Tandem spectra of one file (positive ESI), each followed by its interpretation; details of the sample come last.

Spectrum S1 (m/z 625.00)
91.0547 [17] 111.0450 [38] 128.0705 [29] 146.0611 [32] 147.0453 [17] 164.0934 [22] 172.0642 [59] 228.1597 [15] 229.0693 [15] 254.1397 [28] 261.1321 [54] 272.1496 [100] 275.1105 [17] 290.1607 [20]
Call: Reads as inorganic or metal-containing ion. This scan alone may not settle the call. (p = 0.78). Retention time: 162 s.

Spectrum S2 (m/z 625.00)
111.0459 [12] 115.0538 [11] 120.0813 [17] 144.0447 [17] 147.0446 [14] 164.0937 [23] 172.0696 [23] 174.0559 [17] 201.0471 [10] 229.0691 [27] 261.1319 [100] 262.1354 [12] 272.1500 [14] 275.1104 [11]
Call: Reads as inorganic or metal-containing ion. This scan alone may not settle the call. (p = 0.78). Retention time: 165 s.

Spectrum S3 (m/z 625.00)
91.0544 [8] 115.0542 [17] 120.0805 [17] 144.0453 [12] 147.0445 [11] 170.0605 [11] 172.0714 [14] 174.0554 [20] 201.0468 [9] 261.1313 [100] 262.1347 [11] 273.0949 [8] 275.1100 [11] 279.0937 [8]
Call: Reads as inorganic or metal-containing ion. This scan alone may not settle the call. (p = 0.78). Retention time: 166 s.

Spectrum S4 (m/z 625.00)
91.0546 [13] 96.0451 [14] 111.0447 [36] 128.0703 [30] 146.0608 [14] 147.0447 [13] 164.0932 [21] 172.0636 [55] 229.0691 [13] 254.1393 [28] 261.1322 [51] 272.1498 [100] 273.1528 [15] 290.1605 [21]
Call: Reads as inorganic or metal-containing ion. This scan alone may not settle the call. (p = 0.78). Retention time: 163 s.

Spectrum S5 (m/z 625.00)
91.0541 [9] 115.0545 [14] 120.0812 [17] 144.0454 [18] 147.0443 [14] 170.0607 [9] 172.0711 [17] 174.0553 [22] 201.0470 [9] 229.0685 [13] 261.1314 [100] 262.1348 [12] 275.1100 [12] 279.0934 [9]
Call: Reads as inorganic or metal-containing ion. This scan alone may not settle the call. (p = 0.78). Retention time: 166 s.

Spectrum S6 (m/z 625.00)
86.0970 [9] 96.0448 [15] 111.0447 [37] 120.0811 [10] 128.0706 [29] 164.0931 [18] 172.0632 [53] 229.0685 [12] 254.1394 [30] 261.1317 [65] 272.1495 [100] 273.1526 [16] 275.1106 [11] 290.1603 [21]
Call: Reads as inorganic or metal-containing ion. This scan alone may not settle the call. (p = 0.78). Retention time: 164 s.

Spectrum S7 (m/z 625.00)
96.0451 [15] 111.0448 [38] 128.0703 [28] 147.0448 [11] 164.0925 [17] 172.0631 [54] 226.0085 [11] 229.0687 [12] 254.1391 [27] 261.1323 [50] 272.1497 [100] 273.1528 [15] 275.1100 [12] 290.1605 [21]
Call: Reads as inorganic or metal-containing ion. This scan alone may not settle the call. (p = 0.78). Retention time: 163 s.

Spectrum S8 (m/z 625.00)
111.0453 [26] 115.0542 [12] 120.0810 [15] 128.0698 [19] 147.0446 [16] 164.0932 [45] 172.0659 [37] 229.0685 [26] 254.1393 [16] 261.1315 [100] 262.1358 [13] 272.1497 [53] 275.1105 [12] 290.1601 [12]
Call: Reads as inorganic or metal-containing ion. This scan alone may not settle the call. (p = 0.78). Retention time: 165 s.

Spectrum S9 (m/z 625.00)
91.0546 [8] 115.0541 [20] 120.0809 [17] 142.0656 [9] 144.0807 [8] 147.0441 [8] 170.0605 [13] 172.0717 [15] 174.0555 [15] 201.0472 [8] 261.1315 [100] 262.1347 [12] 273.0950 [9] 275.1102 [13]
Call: Reads as inorganic or metal-containing ion. This scan alone may not settle the call. (p = 0.78). Retention time: 166 s.

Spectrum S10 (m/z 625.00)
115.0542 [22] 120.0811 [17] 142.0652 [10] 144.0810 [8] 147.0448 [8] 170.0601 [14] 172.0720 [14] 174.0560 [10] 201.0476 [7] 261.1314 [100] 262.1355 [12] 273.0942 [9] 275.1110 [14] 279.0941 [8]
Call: Reads as inorganic or metal-containing ion. This scan alone may not settle the call. (p = 0.78). Retention time: 167 s.

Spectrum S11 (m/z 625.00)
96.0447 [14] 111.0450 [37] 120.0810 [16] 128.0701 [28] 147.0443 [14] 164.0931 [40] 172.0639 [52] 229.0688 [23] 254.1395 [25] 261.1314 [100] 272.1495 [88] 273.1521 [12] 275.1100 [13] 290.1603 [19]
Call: Reads as inorganic or metal-containing ion. This scan alone may not settle the call. (p = 0.78). Retention time: 164 s.

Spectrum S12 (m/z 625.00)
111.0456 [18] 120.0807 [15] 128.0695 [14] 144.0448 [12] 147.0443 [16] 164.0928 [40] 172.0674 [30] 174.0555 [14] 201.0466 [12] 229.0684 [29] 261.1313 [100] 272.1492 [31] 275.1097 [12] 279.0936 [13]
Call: Reads as inorganic or metal-containing ion. This scan alone may not settle the call. (p = 0.78). Retention time: 165 s.

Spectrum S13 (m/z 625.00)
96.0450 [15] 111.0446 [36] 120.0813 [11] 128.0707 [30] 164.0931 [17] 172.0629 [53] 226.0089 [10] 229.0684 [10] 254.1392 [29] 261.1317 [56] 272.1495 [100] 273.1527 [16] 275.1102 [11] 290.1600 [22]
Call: Reads as inorganic or metal-containing ion. This scan alone may not settle the call. (p = 0.78). Retention time: 163 s.

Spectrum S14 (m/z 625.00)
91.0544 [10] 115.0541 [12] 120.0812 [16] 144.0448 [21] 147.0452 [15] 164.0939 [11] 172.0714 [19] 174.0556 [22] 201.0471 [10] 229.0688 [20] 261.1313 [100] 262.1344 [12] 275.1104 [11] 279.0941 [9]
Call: Reads as inorganic or metal-containing ion. This scan alone may not settle the call. (p = 0.78). Retention time: 165 s.

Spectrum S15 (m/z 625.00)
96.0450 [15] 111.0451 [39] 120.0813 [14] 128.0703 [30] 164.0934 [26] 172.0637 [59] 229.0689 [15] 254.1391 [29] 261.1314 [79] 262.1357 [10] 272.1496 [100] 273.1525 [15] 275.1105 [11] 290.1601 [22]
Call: Reads as inorganic or metal-containing ion. This scan alone may not settle the call. (p = 0.78). Retention time: 164 s.

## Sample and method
Source given for the study: cover crops
Setting: hydroponic
Method: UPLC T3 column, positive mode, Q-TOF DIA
Material: root exudate
Data set: CoverCrop RootExudates LCMS/MS DIA
